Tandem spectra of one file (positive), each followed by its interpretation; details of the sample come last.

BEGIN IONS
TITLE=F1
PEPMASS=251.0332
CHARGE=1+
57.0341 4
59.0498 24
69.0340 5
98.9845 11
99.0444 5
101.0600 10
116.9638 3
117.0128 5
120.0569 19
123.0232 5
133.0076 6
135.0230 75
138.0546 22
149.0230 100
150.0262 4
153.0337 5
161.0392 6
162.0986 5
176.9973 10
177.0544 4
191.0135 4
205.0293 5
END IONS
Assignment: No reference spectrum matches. Formula: undetermined. By mass alone: 101.0600 C5H9O2+, 99.0444 C5H7O2+, 59.0498 C3H7O+. RT = 2.0 min

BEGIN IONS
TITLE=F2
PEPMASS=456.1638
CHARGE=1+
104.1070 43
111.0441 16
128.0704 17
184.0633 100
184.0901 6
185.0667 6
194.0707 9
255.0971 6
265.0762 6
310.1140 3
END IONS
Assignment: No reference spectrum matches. Formula: undetermined. By mass alone: 128.0704 C6H10NO2+, 111.0441 C6H7O2+, 104.1070 C5H14NO+. RT = 1.7 min

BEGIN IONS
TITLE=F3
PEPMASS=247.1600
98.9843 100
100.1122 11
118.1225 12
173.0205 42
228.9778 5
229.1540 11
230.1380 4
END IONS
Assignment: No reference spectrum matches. Formula: undetermined. By mass alone: 118.1225 C6H16NO+, 100.1122 C6H14N+. RT = 2.2 min

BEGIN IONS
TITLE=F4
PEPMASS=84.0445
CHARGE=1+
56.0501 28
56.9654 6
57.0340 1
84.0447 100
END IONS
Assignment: Best ion formula, uncertain: C4H6NO+. May be an in-source fragment. RT = 1.7 min.
Peaks: 56.0501 C3H6N+ (loss of CO); 57.0340 C3H5O+ (loss of HCN); 84.0447 precursor

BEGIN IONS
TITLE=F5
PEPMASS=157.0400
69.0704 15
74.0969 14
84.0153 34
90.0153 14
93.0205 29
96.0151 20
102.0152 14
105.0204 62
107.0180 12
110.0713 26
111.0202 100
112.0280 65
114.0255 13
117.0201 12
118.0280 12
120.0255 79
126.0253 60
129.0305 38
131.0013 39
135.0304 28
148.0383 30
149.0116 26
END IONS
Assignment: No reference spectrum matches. Formula: undetermined. By mass alone: 69.0704 C5H9+. RT = 1.6 min

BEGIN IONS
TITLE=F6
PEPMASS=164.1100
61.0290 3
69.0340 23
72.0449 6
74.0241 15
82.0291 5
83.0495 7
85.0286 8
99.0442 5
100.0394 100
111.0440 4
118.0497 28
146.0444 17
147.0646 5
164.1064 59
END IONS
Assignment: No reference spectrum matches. Formula: undetermined. RT = 1.6 min

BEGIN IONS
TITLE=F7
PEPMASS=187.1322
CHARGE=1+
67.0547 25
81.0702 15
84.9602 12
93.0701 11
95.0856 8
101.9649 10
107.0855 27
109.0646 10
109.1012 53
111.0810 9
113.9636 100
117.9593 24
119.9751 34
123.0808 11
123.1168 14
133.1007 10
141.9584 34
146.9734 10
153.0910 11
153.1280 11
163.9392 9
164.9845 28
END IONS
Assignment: Likely formula C10H18O3 ([M+H]+, ion C10H19O3+). Much of the strong signal is not assigned to this ion. RT = 2.3 min

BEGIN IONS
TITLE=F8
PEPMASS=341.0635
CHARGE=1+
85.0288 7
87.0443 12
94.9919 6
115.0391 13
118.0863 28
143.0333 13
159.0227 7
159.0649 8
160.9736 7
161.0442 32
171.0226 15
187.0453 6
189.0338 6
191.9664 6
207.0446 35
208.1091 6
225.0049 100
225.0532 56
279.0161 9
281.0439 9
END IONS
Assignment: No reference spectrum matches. Ranked ion formulas (unconfirmed): C12H14N4O6P+, score 0.09. By mass alone: 118.0863 C5H12NO2+, 115.0391 C5H7O3+, 87.0443 C4H7O2+, 85.0288 C4H5O2+. RT = 2.0 min

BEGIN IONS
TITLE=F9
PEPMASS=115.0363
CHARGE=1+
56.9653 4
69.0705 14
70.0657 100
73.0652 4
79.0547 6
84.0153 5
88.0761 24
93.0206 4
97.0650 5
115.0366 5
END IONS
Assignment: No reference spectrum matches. Formula: undetermined. RT = 1.6 min

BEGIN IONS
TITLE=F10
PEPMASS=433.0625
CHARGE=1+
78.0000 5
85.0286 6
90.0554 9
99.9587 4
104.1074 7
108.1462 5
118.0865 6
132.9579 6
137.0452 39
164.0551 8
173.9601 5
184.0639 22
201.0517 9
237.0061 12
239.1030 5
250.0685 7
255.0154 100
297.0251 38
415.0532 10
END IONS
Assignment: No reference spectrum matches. Ranked ion formulas (unconfirmed): C18H17N4O5S2+, score 0.34. By mass alone: 118.0865 C5H12NO2+, 104.1074 C5H14NO+, 90.0554 C3H8NO2+, 85.0286 C4H5O2+. RT = 1.7 min

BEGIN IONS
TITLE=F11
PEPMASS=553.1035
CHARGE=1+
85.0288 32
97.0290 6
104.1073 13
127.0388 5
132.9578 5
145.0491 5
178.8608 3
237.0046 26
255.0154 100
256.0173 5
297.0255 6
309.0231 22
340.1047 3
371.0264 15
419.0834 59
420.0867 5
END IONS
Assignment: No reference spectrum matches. Formula: undetermined. By mass alone: 127.0388 C6H7O3+, 104.1073 C5H14NO+, 97.0290 C5H5O2+, 85.0288 C4H5O2+. RT = 1.9 min

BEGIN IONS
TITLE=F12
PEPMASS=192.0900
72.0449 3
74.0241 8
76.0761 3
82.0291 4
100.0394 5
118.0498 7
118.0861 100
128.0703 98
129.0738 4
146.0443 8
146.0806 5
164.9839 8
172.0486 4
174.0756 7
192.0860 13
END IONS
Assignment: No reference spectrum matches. Formula: undetermined. RT = 1.6 min

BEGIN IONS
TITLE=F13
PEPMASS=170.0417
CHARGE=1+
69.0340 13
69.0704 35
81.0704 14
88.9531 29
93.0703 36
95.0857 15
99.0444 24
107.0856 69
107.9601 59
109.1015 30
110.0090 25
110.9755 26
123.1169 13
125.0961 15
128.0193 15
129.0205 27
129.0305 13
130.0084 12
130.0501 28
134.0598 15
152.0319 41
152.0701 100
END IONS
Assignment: The ion is C5H9NNaO4+. This ion alone may not settle the call. Much of the strong signal is not assigned to this ion. RT = 1.4 min

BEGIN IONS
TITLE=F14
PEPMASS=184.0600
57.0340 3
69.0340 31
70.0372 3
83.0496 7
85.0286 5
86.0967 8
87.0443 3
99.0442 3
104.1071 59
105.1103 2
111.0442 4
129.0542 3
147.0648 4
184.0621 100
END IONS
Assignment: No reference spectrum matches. Formula: undetermined. By mass alone: 111.0442 C6H7O2+, 85.0286 C4H5O2+, 83.0496 C5H7O+, 69.0340 C4H5O+, 57.0340 C3H5O+. RT = 1.5 min

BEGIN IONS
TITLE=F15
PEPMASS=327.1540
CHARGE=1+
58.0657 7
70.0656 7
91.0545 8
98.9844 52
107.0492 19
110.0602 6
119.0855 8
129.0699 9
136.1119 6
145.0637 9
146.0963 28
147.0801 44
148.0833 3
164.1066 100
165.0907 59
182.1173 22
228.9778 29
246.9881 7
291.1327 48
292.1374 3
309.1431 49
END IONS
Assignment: Likely CC(NC(=O)C(N)CC(O)C(=O)O)C(O)C12CC1CC=CC2=O (C15H22N2O6, [M+H]+). Class: Carboxylic acids and derivatives. RT = 2.2 min.
Peaks: 58.0657 C3H8N+; 70.0656 C4H8N+; 91.0545 C7H7+; 107.0492 C7H7O+; 110.0602 C6H8NO+; 119.0855 C9H11+; 129.0699 C10H9+ (loss of C5H14N2O6); 136.1119 C9H14N+ (loss of C6H9NO6); 145.0637 C10H9O+ (loss of C5H14N2O5); 146.0963 C10H12N+ (loss of C5H11NO6); 147.0801 C10H11O+ (loss of C5H12N2O5); 164.1066 C10H14NO+ (loss of C5H9NO5); 165.0907 C10H13O2+ (loss of C5H10N2O4); 182.1173 C10H16NO2+ (loss of C5H7NO4); 291.1327 C15H19N2O4+ (loss of 2 H2O); 309.1431 C15H21N2O5+ (loss of H2O)
Possible structures for C15H22N2O6 [M+H]+ (probability): CC(NC(=O)C(N)CC(O)C(=O)O)C(O)C12CC1CC=CC2=O: 0.88; CC(NC(=O)C(O)CC(N)C(=O)O)C(=O)C1C2CCCC(=O)C21: 0.04; something else: 0.08

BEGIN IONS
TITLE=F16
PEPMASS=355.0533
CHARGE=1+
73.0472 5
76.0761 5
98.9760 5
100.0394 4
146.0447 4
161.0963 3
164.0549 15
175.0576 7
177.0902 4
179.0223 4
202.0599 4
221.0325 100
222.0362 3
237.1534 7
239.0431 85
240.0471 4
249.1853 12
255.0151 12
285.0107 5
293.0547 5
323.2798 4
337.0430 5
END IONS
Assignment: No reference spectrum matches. Ranked ion formulas (unconfirmed): C10H16N2O10P+, score 0.23. RT = 1.9 min

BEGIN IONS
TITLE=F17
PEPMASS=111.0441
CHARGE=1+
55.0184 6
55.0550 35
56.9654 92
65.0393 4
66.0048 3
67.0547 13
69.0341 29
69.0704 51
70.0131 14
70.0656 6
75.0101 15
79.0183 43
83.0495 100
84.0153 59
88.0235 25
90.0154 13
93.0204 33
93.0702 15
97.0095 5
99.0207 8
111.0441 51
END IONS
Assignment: The ion is C6H7O2+. May be an in-source fragment. RT = 1.5 min

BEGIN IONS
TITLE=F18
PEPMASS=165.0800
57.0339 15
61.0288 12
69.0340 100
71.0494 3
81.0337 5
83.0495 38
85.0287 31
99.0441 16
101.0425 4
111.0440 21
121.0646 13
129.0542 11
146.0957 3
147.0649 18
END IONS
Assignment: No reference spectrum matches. Formula: undetermined. By mass alone: 111.0440 C6H7O2+, 99.0441 C5H7O2+, 57.0339 C3H5O+. RT = 1.5 min

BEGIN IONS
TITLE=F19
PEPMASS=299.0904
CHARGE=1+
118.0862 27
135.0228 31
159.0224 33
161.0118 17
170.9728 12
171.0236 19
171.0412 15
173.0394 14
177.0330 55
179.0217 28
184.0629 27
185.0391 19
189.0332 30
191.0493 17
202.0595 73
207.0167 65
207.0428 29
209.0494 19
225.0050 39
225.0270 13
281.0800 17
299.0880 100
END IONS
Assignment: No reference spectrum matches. Formula: undetermined. Neutral losses: H2O to 281.0800. By mass alone: 118.0862 C5H12NO2+. RT = 1.9 min

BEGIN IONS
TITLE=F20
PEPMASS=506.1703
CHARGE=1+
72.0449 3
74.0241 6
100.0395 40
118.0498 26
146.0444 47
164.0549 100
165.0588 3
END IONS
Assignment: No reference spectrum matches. Formula: undetermined. By mass alone: 118.0498 C4H8NO3+, 100.0395 C4H6NO2+, 74.0241 C2H4NO2+. RT = 1.7 min

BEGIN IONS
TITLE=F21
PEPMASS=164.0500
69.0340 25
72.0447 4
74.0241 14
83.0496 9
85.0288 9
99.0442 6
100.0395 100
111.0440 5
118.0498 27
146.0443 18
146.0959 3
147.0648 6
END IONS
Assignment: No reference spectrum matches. Formula: undetermined. By mass alone: 100.0395 C4H6NO2+, 85.0288 C4H5O2+, 74.0241 C2H4NO2+, 69.0340 C4H5O+. RT = 1.5 min

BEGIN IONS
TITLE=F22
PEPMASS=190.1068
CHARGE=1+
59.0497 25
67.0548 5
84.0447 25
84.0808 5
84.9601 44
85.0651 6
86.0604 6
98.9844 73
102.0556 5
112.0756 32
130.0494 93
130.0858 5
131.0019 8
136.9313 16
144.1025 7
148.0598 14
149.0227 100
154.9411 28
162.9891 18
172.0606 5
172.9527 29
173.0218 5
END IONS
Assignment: The ion is C8H16NO4+. Much of the strong signal is not assigned to this ion. RT = 2.2 min

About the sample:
The study covers: Bacteria, Fungi
Acquired on: Q Exactive Plus
Study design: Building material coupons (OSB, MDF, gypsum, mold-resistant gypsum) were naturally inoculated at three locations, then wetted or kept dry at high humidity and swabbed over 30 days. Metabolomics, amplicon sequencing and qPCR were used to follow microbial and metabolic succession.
Material: building material coupon swab
Setting: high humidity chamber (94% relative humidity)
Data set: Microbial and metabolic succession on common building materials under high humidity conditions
